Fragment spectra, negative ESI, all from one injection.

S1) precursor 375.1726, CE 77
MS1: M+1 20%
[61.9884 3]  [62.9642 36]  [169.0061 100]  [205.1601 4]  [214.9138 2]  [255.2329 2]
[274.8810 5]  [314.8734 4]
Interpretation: Formula candidates: C21H28O4P- (57% of fragment height). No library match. Retention time: 34 s.

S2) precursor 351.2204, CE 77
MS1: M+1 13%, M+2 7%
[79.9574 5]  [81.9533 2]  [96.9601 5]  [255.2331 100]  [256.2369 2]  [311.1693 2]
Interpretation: Formula candidates: C17H35O5S- (57% of fragment height). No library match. Retention time: 35 s.

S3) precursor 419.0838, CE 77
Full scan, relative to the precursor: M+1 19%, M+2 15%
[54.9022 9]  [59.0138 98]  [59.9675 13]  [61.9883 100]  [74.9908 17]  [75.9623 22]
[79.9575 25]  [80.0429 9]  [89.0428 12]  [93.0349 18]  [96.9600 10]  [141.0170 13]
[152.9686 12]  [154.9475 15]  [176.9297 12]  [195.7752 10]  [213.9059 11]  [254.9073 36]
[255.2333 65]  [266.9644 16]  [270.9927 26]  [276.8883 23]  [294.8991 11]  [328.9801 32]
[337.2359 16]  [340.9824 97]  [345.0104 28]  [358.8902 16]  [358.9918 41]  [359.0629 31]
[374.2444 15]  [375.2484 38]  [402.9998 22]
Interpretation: Mass differences fit C2H4O2 to 359.0629. Low-mass fragments fit 93.0349 C6H5O-, 59.0138 C2H3O2-. Possible markers: 93.0349 (phenolate). No confident formula. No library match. Retention time: 38 s.

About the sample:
Organism: Mus musculus
Instrument: Thermo orbitrap exploris 240
Study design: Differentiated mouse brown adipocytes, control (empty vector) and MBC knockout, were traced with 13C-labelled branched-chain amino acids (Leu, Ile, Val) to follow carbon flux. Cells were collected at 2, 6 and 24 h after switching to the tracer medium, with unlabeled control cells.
Material: differentiated brown adipocytes
Time: 2 h
Treatment: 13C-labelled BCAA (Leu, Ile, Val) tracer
Genotype: control (empty vector)
This injection: Cell
Title: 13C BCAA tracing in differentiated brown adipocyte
